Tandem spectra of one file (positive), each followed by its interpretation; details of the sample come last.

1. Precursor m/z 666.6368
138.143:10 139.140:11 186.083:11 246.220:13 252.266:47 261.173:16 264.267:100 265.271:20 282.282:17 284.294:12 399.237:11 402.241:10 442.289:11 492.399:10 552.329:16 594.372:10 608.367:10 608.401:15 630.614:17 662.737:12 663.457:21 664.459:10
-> Probably Cer 42:1;O3, C42H83NO4, as [M+H]+. Much of the strong signal is not assigned to this ion. tR 602 s.

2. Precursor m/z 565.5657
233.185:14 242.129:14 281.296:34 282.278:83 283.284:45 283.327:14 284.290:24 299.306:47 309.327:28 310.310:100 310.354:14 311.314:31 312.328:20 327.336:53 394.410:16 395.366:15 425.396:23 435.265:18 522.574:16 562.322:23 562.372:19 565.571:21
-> Ion formula C36H73N2O2+; adduct and structure open. A better scan would help confirm this. tR 610 s.

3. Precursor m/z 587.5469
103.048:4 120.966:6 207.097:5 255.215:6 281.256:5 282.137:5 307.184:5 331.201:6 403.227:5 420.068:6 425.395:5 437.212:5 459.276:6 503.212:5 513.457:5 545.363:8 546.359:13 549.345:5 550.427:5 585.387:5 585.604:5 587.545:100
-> Ion formula C36H72N2NaO2+; adduct and structure open. This ion alone may not settle the call. tR 617 s.

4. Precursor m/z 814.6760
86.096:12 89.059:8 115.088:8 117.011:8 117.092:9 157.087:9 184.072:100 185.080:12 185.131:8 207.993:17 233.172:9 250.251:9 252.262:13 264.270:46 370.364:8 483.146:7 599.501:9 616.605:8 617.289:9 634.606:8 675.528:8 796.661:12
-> Neutral losses: H2O to 796.661. Low-mass fragments fit 115.088 C5H11N2O+, 89.059 C4H9O2+, 86.096 C5H12N+. Formula: undetermined. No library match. tR 618 s.

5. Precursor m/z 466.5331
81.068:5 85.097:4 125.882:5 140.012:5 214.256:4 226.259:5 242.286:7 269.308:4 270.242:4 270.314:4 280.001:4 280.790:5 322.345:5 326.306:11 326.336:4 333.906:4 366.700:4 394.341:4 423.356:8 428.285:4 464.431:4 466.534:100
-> Tentative composition C32H68N+. A better scan would help confirm this. tR 621 s.

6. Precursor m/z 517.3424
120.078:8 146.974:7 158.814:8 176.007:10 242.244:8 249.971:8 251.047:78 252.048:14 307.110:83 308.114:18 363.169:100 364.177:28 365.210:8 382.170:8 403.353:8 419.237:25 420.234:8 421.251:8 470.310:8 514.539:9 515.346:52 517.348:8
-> C31H50O4P+; most likely C31H49O4P as [M+H]+. No structure assigned. Class: Organic phosphoric acids and derivatives. tR 621 s.
Possible structures for C31H49O4P [M+H]+ (probability): CC(C)OP(=O)(Oc1ccc(C(C)(C)C)cc1C(C)(C)C)Oc1ccc(C(C)(C)C)cc1C(C)(C)C (in silico), p=14%; CCCOP(=O)(Oc1ccc(C(C)(C)C)cc1C(C)(C)C)Oc1ccc(C(C)(C)C)cc1C(C)(C)C (in silico), p=6%; none of these, p=80%
Assigned peaks: 307.110 C16H20O4P+; 363.169 C20H28O4P+; 419.237 C24H36O4P+ loss of C7H14; 421.251 C24H38O4P+ loss of C7H12; 517.348 C31H50O4P+ (precursor)

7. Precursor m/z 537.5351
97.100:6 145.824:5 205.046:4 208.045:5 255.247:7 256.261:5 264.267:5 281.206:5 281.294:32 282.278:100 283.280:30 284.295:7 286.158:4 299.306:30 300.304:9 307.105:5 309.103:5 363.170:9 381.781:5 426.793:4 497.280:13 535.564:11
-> Tentatively N-[2-(hexadecanoylamino)ethyl]hexadecanamide, CCCCCCCCCCCCCCCC(=O)NCCNC(=O)CCCCCCCCCCCCCCC or a related isomer (C34H68N2O2, [M+H]+). Class: Fatty Acyls. tR 625 s.
Possible structures for C34H68N2O2 [M+H]+ (probability): N-[2-(hexadecanoylamino)ethyl]hexadecanamide, CCCCCCCCCCCCCCCC(=O)NCCNC(=O)CCCCCCCCCCCCCCC, p=61%; none of these, p=39%
Assigned peaks: 97.100 C7H13+; 256.261 C16H34NO+; 264.267 C18H34N+; 281.294 C18H37N2+; 282.278 C18H36NO+; 284.295 C18H38NO+; 299.306 C18H39N2O+

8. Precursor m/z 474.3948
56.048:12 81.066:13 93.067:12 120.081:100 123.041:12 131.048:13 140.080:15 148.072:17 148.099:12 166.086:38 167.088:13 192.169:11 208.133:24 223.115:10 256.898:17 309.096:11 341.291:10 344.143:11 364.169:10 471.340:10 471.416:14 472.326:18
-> C30H52NO3+; most likely C30H51NO3 as [M+H]+. No structure assigned. tR 625 s.

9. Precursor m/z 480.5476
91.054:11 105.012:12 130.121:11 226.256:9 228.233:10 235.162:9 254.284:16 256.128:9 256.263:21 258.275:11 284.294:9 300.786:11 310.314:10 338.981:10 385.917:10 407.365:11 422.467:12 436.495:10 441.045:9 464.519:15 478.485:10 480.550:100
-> Tentative composition C33H70N+. A better scan would help confirm this. tR 628 s.

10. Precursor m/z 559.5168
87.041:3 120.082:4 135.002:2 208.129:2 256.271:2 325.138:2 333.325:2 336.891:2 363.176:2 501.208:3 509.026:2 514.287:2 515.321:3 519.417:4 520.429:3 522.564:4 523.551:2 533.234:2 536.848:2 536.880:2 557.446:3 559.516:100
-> Tentative composition C34H68N2NaO2+. This ion alone may not settle the call. tR 629 s.

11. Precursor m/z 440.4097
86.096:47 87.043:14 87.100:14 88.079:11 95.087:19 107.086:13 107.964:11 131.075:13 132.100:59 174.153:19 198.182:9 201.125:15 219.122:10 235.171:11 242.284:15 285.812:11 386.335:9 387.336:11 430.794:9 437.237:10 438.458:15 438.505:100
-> C27H54NO3+; most likely C27H53NO3 as [M+H]+. No structure assigned. Much of the strong signal is not assigned to this ion. tR 632 s.

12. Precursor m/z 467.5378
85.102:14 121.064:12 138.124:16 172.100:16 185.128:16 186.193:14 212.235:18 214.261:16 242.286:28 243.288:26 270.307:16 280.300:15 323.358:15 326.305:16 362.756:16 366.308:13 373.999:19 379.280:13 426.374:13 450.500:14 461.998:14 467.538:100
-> Tentative composition C32H68N+. What was isolated is the M+1 isotope of that ion. tR 633 s.

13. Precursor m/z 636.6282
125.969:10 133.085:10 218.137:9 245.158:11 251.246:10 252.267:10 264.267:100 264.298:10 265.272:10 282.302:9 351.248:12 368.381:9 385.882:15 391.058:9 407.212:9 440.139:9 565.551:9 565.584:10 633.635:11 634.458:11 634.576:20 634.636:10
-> Probably Cer 41:1;O2, C41H81NO3, as [M+H]+. tR 638 s.

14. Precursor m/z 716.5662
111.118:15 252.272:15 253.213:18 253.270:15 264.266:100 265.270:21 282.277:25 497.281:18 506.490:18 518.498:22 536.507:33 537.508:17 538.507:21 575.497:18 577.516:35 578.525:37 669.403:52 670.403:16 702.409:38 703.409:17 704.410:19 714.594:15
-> Tentative composition C40H78NO9+. Much of the strong signal is not assigned to this ion. tR 646 s.

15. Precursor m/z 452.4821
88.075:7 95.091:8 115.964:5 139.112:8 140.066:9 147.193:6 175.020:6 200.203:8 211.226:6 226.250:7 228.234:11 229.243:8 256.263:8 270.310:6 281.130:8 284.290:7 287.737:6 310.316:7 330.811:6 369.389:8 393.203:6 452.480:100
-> Tentative composition C30H62NO+. tR 649 s.

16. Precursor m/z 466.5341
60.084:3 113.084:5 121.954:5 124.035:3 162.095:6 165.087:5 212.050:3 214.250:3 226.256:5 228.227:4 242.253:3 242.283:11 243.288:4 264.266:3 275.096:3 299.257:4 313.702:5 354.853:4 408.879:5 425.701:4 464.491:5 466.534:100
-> Tentative composition C32H68N+. tR 650 s.

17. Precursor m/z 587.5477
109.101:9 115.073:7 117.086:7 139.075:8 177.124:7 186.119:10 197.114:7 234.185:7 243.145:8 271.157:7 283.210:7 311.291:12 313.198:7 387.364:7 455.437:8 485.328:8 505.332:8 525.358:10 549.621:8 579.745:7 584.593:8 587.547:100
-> Tentative composition C36H72N2NaO2+. This ion alone may not settle the call. tR 652 s.

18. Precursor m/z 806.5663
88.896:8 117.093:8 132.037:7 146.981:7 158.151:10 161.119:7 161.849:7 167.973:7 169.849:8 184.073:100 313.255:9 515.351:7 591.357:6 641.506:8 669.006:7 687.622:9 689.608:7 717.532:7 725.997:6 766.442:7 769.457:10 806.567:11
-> Probably PC 38:6, C46H80NO8P, as [M+H]+. tR 652 s.
Assigned peaks: 184.073 C5H15NO4P+; 313.255 C22H33O+; 515.351 C28H52O6P+; 689.608 C44H81O5+; 806.567 C46H81NO8P+ (precursor)

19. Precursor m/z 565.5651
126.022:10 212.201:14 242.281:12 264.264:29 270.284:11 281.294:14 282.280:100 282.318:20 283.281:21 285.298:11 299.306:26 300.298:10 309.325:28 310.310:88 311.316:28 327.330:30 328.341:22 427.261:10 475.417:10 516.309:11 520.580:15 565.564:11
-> Tentative composition C36H73N2O2+. A better scan would help confirm this. tR 655 s.
Possible structures for C36H72N2O2 [M+H]+ (probability): N-[2-(hexadecanoylamino)ethyl]octadecanamide, CCCCCCCCCCCCCCCCCC(=O)NCCNC(=O)CCCCCCCCCCCCCCC, p=13%; N-[4-(hexadecanoylamino)butyl]hexadecanamide, CCCCCCCCCCCCCCCC(=O)NCCCCNC(=O)CCCCCCCCCCCCCCC, p=13%; none of these, p=74%
Assigned peaks: 212.201 C13H26NO+; 281.294 C18H37N2+; 282.280 C18H36NO+; 299.306 C18H39N2O+; 309.325 C20H41N2+; 310.310 C20H40NO+; 565.564 C36H73N2O2+ (precursor)

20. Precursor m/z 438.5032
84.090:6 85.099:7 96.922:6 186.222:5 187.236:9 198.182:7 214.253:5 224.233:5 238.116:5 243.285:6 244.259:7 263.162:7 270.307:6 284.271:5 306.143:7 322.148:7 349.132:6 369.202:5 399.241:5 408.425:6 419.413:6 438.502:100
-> Tentative composition C30H64N+. A better scan would help confirm this. tR 656 s.

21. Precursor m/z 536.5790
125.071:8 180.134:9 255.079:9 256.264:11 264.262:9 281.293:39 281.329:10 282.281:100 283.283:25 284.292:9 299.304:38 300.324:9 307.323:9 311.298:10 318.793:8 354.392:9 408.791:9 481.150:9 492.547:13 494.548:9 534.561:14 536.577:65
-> Tentative composition C36H74NO+. This spectrum alone may not be enough to confirm it. tR 657 s.

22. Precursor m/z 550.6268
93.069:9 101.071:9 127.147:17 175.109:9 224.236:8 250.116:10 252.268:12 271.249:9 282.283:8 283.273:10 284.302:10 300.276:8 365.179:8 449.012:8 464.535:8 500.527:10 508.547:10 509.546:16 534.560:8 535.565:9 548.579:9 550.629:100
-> Tentative composition C38H80N+. tR 659 s.

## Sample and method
Source given for the study: Homo sapiens
Mass spectrometer: maXis
Preparation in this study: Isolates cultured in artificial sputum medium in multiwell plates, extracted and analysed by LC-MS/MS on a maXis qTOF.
Material: culture
Medium: artificial sputum medium
Dataset: CF Strains ASM Media
Tags: Cystic Fibrosis, isolates, pathogen
